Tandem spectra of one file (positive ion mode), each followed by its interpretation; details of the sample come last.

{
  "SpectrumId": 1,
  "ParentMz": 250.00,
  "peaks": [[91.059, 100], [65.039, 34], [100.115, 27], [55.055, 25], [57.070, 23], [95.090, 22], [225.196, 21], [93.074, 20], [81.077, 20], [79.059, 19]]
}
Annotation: Likely siloxane background ion. This scan alone may not settle the call. RT 14.8 min.

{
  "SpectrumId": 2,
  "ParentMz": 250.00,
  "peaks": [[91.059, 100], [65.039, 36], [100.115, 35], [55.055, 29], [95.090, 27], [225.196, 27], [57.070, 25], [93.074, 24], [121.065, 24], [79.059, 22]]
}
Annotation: Likely siloxane background ion. This scan alone may not settle the call. RT 14.8 min.

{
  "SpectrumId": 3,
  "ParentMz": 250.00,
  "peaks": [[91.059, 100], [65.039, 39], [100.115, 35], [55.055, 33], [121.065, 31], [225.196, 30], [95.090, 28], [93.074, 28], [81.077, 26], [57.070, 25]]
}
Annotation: Likely siloxane background ion. This scan alone may not settle the call. RT 14.8 min.

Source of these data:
Source given for the study: Air samples (PM2.5)
MS platform: Q Exactive HF-X
Sample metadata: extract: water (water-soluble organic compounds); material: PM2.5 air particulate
Project: MCOH LC-Orbitrap HRMS ESI+ WSOC Dataset
Tags: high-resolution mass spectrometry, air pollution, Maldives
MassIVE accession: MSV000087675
